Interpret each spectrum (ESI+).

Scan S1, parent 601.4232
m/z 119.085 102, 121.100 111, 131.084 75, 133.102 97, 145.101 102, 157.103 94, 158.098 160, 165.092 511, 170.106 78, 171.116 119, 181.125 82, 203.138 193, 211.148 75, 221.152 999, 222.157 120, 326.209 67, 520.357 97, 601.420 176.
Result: Best ion formula, uncertain: C40H57O4+. Eluted at 2.9 min. Energy setting: 20.

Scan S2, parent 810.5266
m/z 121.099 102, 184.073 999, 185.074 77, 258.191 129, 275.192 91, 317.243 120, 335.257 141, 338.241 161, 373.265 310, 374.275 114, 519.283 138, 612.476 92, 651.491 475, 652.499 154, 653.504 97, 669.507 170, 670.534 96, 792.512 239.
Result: Best ion formula, uncertain: C44H77NO10P+. (p = 0.58). Eluted at 2.9 min. Energy setting: 20.
Fragment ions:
  184.073 C5H15NO4P+
  335.257 C21H35O3+
  651.491 C42H68O3P+ loss of C2H9NO7
  653.504 C42H70O3P+ loss of C2H7NO7
  670.534 C42H73NO3P+ loss of C2H4O7
  792.512 C44H75NO9P+ loss of H2O

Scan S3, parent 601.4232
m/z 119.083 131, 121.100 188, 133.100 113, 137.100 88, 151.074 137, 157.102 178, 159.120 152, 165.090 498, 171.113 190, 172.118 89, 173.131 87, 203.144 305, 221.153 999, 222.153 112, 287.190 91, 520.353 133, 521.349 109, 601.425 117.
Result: Ion formula C40H57O4+; adduct and structure open. A better scan would help confirm this. (p = 0.97). Eluted at 2.9 min. Energy setting: 20.
Fragment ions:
  133.100 C10H13+
  165.090 C10H13O2+
  203.144 C14H19O+
  221.153 C14H21O2+
  520.353 C34H48O4+•
  601.425 C40H57O4+ (precursor)

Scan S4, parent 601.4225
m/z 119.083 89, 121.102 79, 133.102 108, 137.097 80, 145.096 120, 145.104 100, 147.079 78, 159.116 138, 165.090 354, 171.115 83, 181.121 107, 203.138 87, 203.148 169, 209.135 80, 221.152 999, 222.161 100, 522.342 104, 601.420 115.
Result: Ion formula C40H57O4+; adduct and structure open. A better scan would help confirm this. Eluted at 2.9 min. Energy setting: 20.

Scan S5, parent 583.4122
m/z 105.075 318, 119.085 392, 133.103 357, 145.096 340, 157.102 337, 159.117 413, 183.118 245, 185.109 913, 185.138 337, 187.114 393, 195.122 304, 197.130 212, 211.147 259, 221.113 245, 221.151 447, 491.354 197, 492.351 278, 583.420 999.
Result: Precursor loses C3H9NO2 to 492.351. Small ions: 159.117 C12H15+, 157.102 C12H13+, 119.085 C9H11+. Formula: undetermined. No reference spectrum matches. Eluted at 2.9 min. Energy setting: 20.

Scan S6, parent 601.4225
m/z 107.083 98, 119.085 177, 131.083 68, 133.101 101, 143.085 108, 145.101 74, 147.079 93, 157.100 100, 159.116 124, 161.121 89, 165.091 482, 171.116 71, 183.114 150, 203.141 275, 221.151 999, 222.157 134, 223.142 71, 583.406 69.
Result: Ion formula C40H57O4+; adduct and structure open. A better scan would help confirm this. Eluted at 2.9 min. Energy setting: 20.

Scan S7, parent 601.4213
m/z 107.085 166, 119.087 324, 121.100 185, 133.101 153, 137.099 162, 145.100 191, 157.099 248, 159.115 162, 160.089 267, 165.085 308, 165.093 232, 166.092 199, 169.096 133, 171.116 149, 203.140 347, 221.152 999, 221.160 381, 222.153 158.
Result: Ion formula C40H57O4+; adduct and structure open. A better scan would help confirm this. Some main peaks are unassigned, so the spectrum may be mixed. Eluted at 2.9 min. Energy setting: 20.

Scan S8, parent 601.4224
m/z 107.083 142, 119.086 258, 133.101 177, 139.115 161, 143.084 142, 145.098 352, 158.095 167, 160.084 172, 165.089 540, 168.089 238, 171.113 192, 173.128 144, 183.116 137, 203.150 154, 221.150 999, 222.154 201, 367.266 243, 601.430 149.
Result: Ion formula C40H57O4+; adduct and structure open. A better scan would help confirm this. Some main peaks are unassigned, so the spectrum may be mixed. Eluted at 3.0 min. Energy setting: 20.

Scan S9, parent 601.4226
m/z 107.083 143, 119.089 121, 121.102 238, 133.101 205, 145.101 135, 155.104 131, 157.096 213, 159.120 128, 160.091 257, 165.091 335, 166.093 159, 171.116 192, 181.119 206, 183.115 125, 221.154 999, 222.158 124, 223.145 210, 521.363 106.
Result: Best ion formula, uncertain: C40H57O4+. (p = 0.68). Eluted at 2.9 min. Energy setting: 20.
Chance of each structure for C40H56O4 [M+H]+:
  25% 9'-cis-neoxanthin, CC(C=C=C1C(C)(C)CC(O)CC1(C)O)=CC=CC(C)=CC=CC=C(C)C=CC=C(C)C=CC12OC1(C)CC(O)CC2(C)C
  5% Salmoxanthin, CC(C=CC=C(C)C=CC1(O)C(C)=CC(O)CC1(C)C)=CC=CC=C(C)C=CC=C(C)C=CC12OC1(C)CC(O)CC2(C)C
  4% luteoxanthin, CC(C=CC=C(C)C=CC12OC1(C)CC(O)CC2(C)C)=CC=CC=C(C)C=CC=C(C)C1C=C2C(C)(C)CC(O)CC2(C)O1
  3% Neochrome, CC(C=C=C1C(C)(C)CC(O)CC1(C)O)=CC=CC(C)=CC=CC=C(C)C=CC=C(C)C1C=C2C(C)(C)CC(O)CC2(C)O1
  63% not listed
Fragment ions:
  133.101 C10H13+
  145.101 C11H13+
  165.091 C10H13O2+
  171.116 C13H15+
  221.154 C14H21O2+
  521.363 C34H49O4+ loss of C6H8

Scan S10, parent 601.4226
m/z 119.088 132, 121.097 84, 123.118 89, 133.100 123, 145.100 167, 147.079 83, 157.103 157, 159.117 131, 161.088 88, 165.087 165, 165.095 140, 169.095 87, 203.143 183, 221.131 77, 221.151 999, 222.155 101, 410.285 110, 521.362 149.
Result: Best ion formula, uncertain: C40H57O4+. A better scan would help confirm this. Some main peaks are unassigned, so the spectrum may be mixed. Eluted at 2.9 min. Energy setting: 20.

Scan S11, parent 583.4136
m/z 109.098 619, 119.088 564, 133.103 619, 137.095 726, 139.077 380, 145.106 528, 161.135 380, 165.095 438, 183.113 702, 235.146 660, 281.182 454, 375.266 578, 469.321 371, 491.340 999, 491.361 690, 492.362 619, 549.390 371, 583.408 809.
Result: Formula: undetermined. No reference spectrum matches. Eluted at 2.9 min. Energy setting: 20.

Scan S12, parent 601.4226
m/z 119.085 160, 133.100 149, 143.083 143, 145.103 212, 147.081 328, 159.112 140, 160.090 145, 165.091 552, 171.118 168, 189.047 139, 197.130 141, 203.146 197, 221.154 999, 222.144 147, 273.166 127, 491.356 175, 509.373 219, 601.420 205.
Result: Best ion formula, uncertain: C40H57O4+. Eluted at 2.9 min. Energy setting: 20.

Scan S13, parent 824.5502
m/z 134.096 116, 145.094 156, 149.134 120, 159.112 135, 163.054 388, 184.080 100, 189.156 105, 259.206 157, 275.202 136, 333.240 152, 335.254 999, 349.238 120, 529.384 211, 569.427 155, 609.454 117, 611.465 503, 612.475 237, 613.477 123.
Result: Small ions: 134.096 C9H12N+. Formula: undetermined. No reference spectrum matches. Eluted at 2.9 min. Energy setting: 20.

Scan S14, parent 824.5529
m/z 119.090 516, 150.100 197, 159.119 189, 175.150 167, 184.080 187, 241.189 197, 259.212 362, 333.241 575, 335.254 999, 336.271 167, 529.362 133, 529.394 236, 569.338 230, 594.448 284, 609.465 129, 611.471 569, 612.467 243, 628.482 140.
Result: Formula: undetermined. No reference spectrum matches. Eluted at 2.9 min. Energy setting: 20.

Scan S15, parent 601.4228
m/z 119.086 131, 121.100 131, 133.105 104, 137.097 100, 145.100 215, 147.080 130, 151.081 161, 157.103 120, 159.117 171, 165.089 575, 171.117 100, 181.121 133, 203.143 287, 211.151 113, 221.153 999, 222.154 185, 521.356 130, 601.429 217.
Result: Best ion formula, uncertain: C40H57O4+. (p = 0.79). Eluted at 2.9 min. Energy setting: 20.
Fragment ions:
  119.086 C9H11+
  145.100 C11H13+
  147.080 C10H11O+
  159.117 C12H15+
  171.117 C13H15+
  203.143 C14H19O+
  221.153 C14H21O2+
  601.429 C40H57O4+ (precursor)

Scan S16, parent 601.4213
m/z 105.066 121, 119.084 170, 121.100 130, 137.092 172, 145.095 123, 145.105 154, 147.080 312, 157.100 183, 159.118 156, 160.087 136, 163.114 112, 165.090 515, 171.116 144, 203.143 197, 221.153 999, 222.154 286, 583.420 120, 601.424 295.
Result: Best ion formula, uncertain: C40H57O4+. (p = 0.68). Eluted at 2.9 min. Energy setting: 20.
Chance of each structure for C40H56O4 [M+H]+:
  25% capsorubin, CC(C=CC=C(C)C=CC(=O)C1(C)CC(O)CC1(C)C)=CC=CC=C(C)C=CC=C(C)C=CC(=O)C1(C)CC(O)CC1(C)C
  75% not listed
Fragment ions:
  147.080 C10H11O+
  159.118 C12H15+
  160.087 C11H12O+•
  165.090 C10H13O2+
  171.116 C13H15+
  203.143 C14H19O+
  221.153 C14H21O2+
  601.424 C40H57O4+ (precursor)

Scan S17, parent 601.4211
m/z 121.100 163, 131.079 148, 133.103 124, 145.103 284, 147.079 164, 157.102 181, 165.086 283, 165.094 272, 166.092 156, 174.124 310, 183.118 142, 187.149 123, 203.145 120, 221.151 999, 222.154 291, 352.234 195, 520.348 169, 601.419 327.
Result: Ion formula C40H57O4+; adduct and structure open. A better scan would help confirm this. Some main peaks are unassigned, so the spectrum may be mixed. Eluted at 2.8 min. Energy setting: 20.

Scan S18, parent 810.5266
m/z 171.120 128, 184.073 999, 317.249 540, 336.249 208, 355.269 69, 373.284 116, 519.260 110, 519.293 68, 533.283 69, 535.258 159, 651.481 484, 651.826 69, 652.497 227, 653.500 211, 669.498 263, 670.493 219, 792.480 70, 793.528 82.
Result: Best ion formula, uncertain: C44H77NO10P+. (p = 0.57). Eluted at 2.9 min. Energy setting: 20.
Fragment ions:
  184.073 C5H15NO4P+
  317.249 C21H33O2+
  535.258 C24H42NO10P+•

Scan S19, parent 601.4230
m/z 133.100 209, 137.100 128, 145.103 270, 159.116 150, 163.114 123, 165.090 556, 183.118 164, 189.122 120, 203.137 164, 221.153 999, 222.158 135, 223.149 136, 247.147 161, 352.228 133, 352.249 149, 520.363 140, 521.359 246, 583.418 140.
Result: Best ion formula, uncertain: C40H57O4+. (p = 0.86). Eluted at 2.8 min. Energy setting: 20.
Fragment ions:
  133.100 C10H13+
  159.116 C12H15+
  165.090 C10H13O2+
  183.118 C14H15+
  221.153 C14H21O2+
  223.149 C17H19+
  247.147 C19H19+
  521.359 C34H49O4+ loss of C6H8
  583.418 C40H55O3+ loss of H2O

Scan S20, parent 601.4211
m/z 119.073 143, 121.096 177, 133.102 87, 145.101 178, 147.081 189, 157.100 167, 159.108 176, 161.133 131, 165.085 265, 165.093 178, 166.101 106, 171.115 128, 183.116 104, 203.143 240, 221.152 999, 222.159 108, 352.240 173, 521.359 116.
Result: Best ion formula, uncertain: C40H57O4+. (p = 0.68). Eluted at 2.8 min. Energy setting: 20.
Fragment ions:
  145.101 C11H13+
  147.081 C10H11O+
  157.100 C12H13+
  161.133 C12H17+
  183.116 C14H15+
  203.143 C14H19O+
  221.152 C14H21O2+
  352.240 C24H32O2+•

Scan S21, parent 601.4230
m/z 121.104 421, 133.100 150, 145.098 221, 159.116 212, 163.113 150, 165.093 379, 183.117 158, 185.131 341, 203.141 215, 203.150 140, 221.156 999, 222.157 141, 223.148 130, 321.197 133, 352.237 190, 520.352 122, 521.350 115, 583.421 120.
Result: Ion formula C40H57O4+; adduct and structure open. A better scan would help confirm this. Some main peaks are unassigned, so the spectrum may be mixed. Eluted at 2.8 min. Energy setting: 20.

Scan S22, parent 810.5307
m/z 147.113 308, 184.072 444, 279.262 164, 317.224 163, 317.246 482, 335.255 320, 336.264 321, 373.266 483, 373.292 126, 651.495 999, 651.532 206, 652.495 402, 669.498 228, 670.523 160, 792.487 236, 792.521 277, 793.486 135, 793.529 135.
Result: Precursor loses H2O to 792.521. Formula: undetermined. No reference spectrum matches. Eluted at 2.9 min. Energy setting: 20.

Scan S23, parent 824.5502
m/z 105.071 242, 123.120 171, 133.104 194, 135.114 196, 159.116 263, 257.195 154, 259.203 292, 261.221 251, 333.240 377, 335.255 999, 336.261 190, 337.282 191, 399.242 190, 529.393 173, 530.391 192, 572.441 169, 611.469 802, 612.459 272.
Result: Small ions: 105.071 C8H9+. Formula: undetermined. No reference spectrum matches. Eluted at 2.9 min. Energy setting: 20.

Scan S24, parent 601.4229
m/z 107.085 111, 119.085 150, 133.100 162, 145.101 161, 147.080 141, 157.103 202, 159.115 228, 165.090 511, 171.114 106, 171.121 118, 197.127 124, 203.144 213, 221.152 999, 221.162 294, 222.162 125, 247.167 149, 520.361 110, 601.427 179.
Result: Ion formula C40H57O4+; adduct and structure open. A better scan would help confirm this. Eluted at 2.9 min. Energy setting: 20.

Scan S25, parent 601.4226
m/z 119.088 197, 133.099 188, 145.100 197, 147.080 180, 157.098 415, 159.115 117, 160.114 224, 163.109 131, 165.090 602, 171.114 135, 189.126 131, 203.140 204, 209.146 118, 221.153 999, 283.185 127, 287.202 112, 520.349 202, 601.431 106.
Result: Best ion formula, uncertain: C40H57O4+. Eluted at 2.9 min. Energy setting: 20.

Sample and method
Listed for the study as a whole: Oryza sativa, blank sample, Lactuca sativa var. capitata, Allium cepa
MS platform: Waters Xevo G2 Q-Tof
Sample: tissue: leaf, stem; organism: Ricinus communis; growth med: soil (promix and vermiculite)
Title: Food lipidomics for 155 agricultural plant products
